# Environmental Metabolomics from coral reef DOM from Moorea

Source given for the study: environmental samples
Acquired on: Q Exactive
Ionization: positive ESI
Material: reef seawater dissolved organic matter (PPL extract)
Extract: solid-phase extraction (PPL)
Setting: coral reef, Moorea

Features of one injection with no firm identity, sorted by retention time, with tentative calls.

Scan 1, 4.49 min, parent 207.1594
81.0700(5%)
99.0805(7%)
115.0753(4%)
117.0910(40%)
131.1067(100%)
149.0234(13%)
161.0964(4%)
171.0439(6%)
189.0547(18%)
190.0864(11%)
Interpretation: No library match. Formula: undetermined. Fragments with one fitting formula: 131.1067 C7H15O2+, 117.0910 C6H13O2+.

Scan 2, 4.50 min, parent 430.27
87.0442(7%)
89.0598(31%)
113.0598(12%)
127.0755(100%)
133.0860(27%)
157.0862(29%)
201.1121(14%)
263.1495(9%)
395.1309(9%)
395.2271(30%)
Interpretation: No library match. Formula: undetermined. Fragments with one fitting formula: 157.0862 C8H13O3+, 133.0860 C6H13O3+, 127.0755 C7H11O2+, 113.0598 C6H9O2+, 89.0598 C4H9O2+, 87.0442 C4H7O2+.

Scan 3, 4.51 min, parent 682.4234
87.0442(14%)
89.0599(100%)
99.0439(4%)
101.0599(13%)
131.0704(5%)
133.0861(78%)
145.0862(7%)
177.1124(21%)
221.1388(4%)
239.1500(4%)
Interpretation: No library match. Formula: undetermined. Fragments with one fitting formula: 145.0862 C7H13O3+, 133.0861 C6H13O3+, 131.0704 C6H11O3+, 101.0599 C5H9O2+, 89.0599 C4H9O2+, 87.0442 C4H7O2+.

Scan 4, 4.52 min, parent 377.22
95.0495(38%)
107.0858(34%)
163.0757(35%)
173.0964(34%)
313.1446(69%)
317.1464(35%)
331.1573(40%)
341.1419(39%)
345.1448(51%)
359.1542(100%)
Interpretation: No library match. Formula: undetermined. Fragments with one fitting formula: 107.0858 C8H11+, 95.0495 C6H7O+.

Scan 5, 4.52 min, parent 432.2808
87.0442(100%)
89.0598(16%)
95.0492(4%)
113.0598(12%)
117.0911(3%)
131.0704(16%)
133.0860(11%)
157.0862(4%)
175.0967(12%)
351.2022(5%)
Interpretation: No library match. Formula: undetermined. Fragments with one fitting formula: 133.0860 C6H13O3+, 131.0704 C6H11O3+, 113.0598 C6H9O2+, 89.0598 C4H9O2+, 87.0442 C4H7O2+.

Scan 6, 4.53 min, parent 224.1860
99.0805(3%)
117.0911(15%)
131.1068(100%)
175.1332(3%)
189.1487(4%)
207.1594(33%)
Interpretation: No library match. Formula: undetermined.

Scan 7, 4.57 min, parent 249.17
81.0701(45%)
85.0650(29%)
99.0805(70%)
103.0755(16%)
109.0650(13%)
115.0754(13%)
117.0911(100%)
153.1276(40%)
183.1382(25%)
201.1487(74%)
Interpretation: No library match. Formula: undetermined. Fragments with one fitting formula: 117.0911 C6H13O2+, 115.0754 C6H11O2+, 103.0755 C5H11O2+, 99.0805 C6H11O+, 85.0650 C5H9O+.

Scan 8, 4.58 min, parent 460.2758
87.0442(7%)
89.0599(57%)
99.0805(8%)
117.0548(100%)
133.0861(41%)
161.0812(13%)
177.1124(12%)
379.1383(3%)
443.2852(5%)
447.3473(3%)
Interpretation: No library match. Formula: undetermined. Fragments with one fitting formula: 161.0812 C7H13O4+, 133.0861 C6H13O3+, 117.0548 C5H9O3+, 99.0805 C6H11O+, 89.0599 C4H9O2+, 87.0442 C4H7O2+.

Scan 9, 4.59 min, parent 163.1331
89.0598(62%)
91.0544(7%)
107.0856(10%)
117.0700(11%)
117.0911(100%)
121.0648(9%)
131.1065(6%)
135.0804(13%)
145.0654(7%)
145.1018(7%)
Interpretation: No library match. Formula: undetermined. Fragments with one fitting formula: 131.1065 C7H15O2+, 117.0911 C6H13O2+, 89.0598 C4H9O2+.

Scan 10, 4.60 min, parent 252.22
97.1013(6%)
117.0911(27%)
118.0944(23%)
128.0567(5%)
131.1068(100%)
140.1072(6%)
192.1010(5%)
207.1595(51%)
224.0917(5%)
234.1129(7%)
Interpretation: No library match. Formula: undetermined.

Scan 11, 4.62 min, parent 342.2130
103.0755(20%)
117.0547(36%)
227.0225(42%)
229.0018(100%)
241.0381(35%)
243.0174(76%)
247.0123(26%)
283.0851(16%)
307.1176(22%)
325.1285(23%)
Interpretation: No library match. Formula: undetermined. Fragments with one fitting formula: 117.0547 C5H9O3+, 103.0755 C5H11O2+.

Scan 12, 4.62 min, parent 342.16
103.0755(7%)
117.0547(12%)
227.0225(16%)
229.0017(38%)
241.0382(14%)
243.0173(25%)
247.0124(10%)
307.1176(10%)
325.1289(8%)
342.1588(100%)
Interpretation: Reads as metal adduct ion.

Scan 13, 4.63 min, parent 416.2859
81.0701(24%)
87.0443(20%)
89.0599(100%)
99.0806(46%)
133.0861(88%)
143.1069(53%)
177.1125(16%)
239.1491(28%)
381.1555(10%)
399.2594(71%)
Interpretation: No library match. Formula: undetermined. Fragments with one fitting formula: 143.1069 C8H15O2+, 133.0861 C6H13O3+, 99.0806 C6H11O+, 89.0599 C4H9O2+, 87.0443 C4H7O2+, 81.0701 C6H9+.

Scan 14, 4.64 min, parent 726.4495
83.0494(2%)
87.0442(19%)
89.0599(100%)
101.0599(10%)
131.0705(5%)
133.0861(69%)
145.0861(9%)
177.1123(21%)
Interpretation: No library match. Formula: undetermined. Fragments with one fitting formula: 145.0861 C7H13O3+, 133.0861 C6H13O3+, 101.0599 C5H9O2+, 89.0599 C4H9O2+, 87.0442 C4H7O2+.

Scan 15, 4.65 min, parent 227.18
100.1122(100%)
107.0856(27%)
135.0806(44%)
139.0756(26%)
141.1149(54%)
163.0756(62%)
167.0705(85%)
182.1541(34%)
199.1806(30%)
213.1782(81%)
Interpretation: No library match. Formula: undetermined. Fragments with one fitting formula: 107.0856 C8H11+.

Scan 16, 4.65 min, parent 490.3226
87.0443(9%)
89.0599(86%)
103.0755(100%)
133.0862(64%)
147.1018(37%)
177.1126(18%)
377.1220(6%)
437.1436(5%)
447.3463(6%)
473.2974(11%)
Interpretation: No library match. Formula: undetermined. Fragments with one fitting formula: 147.1018 C7H15O3+, 133.0862 C6H13O3+, 103.0755 C5H11O2+, 89.0599 C4H9O2+, 87.0443 C4H7O2+.

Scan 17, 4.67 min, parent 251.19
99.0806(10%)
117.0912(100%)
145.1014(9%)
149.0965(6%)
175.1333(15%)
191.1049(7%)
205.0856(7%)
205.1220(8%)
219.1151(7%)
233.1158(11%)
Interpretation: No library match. Formula: undetermined.

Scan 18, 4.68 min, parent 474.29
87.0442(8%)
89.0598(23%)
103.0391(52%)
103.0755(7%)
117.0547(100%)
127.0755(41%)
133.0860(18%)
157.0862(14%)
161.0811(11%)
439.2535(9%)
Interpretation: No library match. Formula: undetermined. Fragments with one fitting formula: 161.0811 C7H13O4+, 157.0862 C8H13O3+, 133.0860 C6H13O3+, 127.0755 C7H11O2+, 117.0547 C5H9O3+, 103.0755 C5H11O2+, 103.0391 C4H7O3+, 89.0598 C4H9O2+, 87.0442 C4H7O2+.

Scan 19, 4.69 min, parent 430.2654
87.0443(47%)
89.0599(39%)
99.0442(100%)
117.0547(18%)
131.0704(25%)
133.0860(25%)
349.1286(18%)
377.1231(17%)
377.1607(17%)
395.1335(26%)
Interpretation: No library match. Formula: undetermined. Fragments with one fitting formula: 133.0860 C6H13O3+, 131.0704 C6H11O3+, 117.0547 C5H9O3+, 99.0442 C5H7O2+, 89.0599 C4H9O2+, 87.0443 C4H7O2+.

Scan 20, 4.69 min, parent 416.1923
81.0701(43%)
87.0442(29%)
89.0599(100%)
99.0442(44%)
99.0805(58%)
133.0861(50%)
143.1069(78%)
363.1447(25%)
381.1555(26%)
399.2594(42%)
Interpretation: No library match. Formula: undetermined. Fragments with one fitting formula: 143.1069 C8H15O2+, 133.0861 C6H13O3+, 99.0805 C6H11O+, 99.0442 C5H7O2+, 89.0599 C4H9O2+, 87.0442 C4H7O2+, 81.0701 C6H9+.

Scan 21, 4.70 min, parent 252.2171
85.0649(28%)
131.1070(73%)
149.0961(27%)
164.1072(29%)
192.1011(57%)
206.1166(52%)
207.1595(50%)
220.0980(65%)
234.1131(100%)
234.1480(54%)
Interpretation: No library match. Formula: undetermined.

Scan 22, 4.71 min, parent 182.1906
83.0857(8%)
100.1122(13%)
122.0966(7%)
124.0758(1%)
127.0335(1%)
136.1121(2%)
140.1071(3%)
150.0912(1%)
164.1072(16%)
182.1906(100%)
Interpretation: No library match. Formula: undetermined. Fragments with one fitting formula: 100.1122 C6H14N+, 83.0857 C6H11+.

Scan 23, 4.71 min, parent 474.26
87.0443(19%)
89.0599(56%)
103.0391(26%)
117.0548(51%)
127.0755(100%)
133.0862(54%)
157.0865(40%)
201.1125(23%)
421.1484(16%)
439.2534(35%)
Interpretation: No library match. Formula: undetermined. Fragments with one fitting formula: 157.0865 C8H13O3+, 133.0862 C6H13O3+, 127.0755 C7H11O2+, 117.0548 C5H9O3+, 103.0391 C4H7O3+, 89.0599 C4H9O2+, 87.0443 C4H7O2+.

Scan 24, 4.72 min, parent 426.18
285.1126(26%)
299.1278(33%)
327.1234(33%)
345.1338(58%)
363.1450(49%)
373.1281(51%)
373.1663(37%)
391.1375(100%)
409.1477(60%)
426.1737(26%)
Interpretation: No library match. Formula: undetermined.

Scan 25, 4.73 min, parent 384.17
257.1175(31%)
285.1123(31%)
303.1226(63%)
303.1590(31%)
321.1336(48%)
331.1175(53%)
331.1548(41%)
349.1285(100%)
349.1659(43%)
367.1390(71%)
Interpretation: Reads as metal adduct ion.

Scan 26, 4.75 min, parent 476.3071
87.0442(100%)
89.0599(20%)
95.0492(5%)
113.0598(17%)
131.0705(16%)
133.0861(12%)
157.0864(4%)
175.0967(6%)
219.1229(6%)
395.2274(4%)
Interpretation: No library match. Formula: undetermined. Fragments with one fitting formula: 133.0861 C6H13O3+, 131.0705 C6H11O3+, 113.0598 C6H9O2+, 95.0492 C6H7O+, 89.0599 C4H9O2+, 87.0442 C4H7O2+.

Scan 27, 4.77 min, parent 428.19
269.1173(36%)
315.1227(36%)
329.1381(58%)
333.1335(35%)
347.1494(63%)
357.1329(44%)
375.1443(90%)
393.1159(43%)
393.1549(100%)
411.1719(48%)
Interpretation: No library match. Formula: undetermined.

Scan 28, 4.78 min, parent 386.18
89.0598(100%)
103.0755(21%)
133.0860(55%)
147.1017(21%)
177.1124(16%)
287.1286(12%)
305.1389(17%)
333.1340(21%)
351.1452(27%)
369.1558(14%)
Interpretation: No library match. Formula: undetermined. Fragments with one fitting formula: 147.1017 C7H15O3+, 133.0860 C6H13O3+, 103.0755 C5H11O2+, 89.0598 C4H9O2+.

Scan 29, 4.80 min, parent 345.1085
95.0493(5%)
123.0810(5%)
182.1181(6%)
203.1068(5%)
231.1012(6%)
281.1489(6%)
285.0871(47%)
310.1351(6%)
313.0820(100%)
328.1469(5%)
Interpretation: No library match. Formula: undetermined.

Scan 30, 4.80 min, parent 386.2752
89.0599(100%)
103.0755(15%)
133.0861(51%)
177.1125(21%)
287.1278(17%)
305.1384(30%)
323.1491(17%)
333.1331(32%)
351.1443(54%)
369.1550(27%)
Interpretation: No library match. Formula: undetermined. Fragments with one fitting formula: 133.0861 C6H13O3+, 103.0755 C5H11O2+, 89.0599 C4H9O2+.
